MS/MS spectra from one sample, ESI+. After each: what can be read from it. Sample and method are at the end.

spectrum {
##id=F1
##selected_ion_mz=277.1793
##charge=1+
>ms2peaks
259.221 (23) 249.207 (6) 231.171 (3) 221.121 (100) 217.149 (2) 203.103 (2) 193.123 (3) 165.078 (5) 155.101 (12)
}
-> The ion is C17H25O3+. This scan alone may not settle the call. Much of the strong signal is not assigned to this ion. Elutes at 10.0 min.

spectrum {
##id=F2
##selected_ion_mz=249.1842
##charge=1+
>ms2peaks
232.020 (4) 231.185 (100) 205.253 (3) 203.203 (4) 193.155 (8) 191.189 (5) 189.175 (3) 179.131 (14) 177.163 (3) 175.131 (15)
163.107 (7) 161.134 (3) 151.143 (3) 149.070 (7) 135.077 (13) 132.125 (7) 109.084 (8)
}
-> The ion is C16H25O2+. This scan alone may not settle the call. Much of the strong signal is not assigned to this ion. Elutes at 9.5 min.

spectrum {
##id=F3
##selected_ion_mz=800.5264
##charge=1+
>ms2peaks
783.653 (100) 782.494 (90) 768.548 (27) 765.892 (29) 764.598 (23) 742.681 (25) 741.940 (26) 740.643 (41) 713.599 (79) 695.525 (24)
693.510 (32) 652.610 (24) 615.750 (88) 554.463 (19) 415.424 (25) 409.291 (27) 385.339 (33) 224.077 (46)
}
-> Tentative composition C42H70N7O8+. This ion alone may not settle the call. Much of the strong signal is not assigned to this ion. Elutes at 9.9 min.

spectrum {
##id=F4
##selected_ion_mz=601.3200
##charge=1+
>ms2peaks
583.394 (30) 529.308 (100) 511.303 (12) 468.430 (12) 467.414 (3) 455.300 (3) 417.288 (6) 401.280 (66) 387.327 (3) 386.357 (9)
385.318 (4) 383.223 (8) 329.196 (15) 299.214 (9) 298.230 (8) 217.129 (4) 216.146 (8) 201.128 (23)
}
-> Tentative composition C30H49O12+. This scan alone may not settle the call. Much of the strong signal is not assigned to this ion. Elutes at 8.9 min.

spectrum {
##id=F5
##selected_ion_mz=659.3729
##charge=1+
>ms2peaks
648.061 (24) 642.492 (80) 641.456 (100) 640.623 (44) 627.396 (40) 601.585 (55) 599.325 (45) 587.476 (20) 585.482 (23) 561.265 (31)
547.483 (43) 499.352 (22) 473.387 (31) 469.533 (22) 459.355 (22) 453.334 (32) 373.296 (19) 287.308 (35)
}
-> Tentative composition C32H55N2O12+. This ion alone may not settle the call. Much of the strong signal is not assigned to this ion. Elutes at 8.9 min.

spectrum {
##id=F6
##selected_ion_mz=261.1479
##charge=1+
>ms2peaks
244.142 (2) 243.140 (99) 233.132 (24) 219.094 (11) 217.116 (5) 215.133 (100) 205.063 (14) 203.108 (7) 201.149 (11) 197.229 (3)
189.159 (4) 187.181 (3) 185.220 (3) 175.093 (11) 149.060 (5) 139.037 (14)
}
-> Tentative composition C16H21O3+. This scan alone may not settle the call. Much of the strong signal is not assigned to this ion. Elutes at 9.6 min.

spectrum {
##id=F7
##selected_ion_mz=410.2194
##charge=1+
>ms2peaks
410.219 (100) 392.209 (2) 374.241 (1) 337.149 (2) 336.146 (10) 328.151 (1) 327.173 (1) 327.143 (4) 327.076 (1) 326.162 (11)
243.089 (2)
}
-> Mass differences fit H2O to 392.209. Peaks explained: 336.146 C17H23ClN3O2+, 326.162 C16H25ClN3O2+. Tentative composition C21H33ClN3O3+. Elutes at 9.5 min.

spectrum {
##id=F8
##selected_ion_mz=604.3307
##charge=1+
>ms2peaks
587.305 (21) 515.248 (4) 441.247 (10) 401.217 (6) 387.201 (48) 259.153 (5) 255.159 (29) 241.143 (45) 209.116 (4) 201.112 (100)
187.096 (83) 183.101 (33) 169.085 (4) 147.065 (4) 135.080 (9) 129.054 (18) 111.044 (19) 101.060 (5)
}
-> Mass differences fit NH3 to 587.305. Fragments: 387.201 C19H31O8+, 255.159 C14H23O4+, 241.143 C13H21O4+, 201.112 C10H17O4+, 187.096 C9H15O4+, 183.101 C10H15O3+. Tentative composition C29H50NO12+. Elutes at 9.7 min.

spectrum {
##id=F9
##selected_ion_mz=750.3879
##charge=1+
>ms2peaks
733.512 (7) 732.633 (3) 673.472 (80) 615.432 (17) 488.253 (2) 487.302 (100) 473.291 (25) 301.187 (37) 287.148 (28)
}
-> The ion is C35H60NO16+. This scan alone may not settle the call. Elutes at 9.5 min.

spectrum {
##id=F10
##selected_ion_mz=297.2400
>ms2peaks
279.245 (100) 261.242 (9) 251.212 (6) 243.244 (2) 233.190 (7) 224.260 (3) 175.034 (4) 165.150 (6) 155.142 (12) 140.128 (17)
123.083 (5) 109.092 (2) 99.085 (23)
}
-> The ion is C18H33O3+. This scan alone may not settle the call. Much of the strong signal is not assigned to this ion. Elutes at 10.3 min.

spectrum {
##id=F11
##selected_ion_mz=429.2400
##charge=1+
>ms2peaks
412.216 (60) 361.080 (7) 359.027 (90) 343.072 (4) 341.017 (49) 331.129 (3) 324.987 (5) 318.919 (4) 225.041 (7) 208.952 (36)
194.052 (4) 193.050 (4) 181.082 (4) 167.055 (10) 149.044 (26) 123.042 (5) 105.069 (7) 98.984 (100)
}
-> Reads as siloxane background ion. Elutes at 9.3 min.

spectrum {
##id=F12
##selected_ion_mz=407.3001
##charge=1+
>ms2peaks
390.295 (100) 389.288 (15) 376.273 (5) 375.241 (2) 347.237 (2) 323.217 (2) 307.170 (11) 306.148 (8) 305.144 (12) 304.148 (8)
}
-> Formula candidates: C21H43O7+ 0.63. If right, neutral C21H42O7, [M+H]+. Elutes at 9.2 min.

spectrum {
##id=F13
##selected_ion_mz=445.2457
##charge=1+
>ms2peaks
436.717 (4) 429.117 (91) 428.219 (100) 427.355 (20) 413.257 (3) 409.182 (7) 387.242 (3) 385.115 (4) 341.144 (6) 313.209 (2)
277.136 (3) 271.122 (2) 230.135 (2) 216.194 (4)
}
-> Reads as siloxane background ion. This scan alone may not settle the call. Elutes at 9.5 min.

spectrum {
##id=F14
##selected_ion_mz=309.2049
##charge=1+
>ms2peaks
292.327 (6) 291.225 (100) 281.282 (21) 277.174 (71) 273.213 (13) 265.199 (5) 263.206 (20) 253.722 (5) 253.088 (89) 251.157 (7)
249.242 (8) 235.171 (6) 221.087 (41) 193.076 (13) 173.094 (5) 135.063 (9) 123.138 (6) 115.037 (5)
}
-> The ion is C18H29O4+. This scan alone may not settle the call. Much of the strong signal is not assigned to this ion. Elutes at 9.3 min.

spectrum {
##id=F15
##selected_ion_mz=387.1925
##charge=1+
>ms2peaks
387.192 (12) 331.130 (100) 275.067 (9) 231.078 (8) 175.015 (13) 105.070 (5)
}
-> Mass differences fit C4H8 to 331.130. Formula candidates: C19H32O6P+ 0.29. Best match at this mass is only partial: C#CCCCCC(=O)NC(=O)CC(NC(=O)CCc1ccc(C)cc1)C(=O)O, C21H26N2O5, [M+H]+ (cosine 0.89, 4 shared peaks). Elutes at 9.7 min.

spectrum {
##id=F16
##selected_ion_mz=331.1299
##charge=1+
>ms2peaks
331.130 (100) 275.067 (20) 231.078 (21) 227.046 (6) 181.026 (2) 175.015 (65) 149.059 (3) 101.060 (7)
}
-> Mass differences fit C4H8 to 275.067. Assigned ions: 275.067 C11H16O6P+, 231.078 C10H16O4P+, 227.046 C10H12O4P+, 175.015 C6H8O4P+, 149.059 C9H9O2+, 101.060 C5H9O2+. Tentative composition C15H24O6P+. Elutes at 9.9 min.
Ranked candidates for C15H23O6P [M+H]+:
  0.15 CCCCOP(=O)(OCC1(CO)COC1)Oc1ccccc1 (in silico)
  0.85 other

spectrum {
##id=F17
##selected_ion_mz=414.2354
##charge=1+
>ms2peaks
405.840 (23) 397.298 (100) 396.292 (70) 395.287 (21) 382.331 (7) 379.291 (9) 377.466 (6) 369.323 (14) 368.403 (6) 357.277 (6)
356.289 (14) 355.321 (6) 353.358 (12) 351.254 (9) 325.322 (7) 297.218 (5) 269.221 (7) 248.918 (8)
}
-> Tentative composition C21H33N3NaO4+. This ion alone may not settle the call. Elutes at 9.9 min.

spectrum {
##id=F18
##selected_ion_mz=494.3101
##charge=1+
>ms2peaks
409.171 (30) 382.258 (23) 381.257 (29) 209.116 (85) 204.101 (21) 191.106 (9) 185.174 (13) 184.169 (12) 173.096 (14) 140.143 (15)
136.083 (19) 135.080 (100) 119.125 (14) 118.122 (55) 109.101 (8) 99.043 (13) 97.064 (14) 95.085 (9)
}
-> Fragment formulas: 209.116 C12H17O3+, 135.080 C9H11O+. Tentative composition C27H44NO7+. Elutes at 8.9 min.

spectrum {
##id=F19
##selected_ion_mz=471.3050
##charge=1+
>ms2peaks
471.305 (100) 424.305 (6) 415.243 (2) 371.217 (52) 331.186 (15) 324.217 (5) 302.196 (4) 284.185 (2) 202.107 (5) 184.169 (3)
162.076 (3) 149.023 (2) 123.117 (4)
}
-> Tentative composition C24H43N2O7+. Elutes at 9.2 min.

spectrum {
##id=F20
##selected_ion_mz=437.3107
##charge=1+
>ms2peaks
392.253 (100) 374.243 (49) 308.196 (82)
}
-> Mass differences fit C2H7N to 392.253. Peaks explained: 392.253 C21H34N3O4+, 308.196 C16H26N3O3+. Tentative composition C23H41N4O4+. Elutes at 9.8 min.

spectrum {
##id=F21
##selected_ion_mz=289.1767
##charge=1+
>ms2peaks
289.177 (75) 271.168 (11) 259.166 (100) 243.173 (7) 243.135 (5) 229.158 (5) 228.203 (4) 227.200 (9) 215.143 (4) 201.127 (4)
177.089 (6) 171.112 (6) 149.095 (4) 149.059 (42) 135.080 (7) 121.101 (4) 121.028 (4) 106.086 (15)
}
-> Mass differences fit CH2O to 259.166. Fragments with one fitting formula: 106.086 C4H12NO2+. Elutes at 9.4 min.

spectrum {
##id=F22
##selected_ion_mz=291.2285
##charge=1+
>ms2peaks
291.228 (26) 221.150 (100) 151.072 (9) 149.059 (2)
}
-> Formula candidates: C17H32NaO2+ 0.09. Elutes at 10.1 min.

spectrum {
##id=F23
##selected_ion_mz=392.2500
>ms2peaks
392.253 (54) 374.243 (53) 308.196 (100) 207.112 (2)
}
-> Formula candidates: C19H35N3NaO4+ 0.21. Elutes at 9.6 min.

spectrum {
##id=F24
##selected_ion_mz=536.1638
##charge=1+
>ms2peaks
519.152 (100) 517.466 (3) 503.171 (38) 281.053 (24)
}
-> Reads as siloxane background ion. This scan alone may not settle the call. Elutes at 9.0 min.

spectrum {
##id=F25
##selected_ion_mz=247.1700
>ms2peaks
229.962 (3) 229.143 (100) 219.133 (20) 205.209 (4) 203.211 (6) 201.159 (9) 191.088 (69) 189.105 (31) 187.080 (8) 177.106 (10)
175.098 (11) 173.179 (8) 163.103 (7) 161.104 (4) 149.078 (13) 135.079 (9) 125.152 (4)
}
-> The ion is C16H23O2+. This scan alone may not settle the call. Much of the strong signal is not assigned to this ion. Elutes at 9.7 min.

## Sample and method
Source: Homo sapiens
Acquired on: LTQ Orbitrap Velos
Preparation in this study: MPLEx chloroform/methanol extraction of cells, lipid (organic) phase dried; LC-MS/MS lipidomics in positive mode on a C18 HSS T3 column, LTQ Orbitrap Velos.
Method: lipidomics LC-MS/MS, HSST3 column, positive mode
Treatment: icMERS-CoV infection
Time: 48 h
Material: primary lung fibroblasts
Study: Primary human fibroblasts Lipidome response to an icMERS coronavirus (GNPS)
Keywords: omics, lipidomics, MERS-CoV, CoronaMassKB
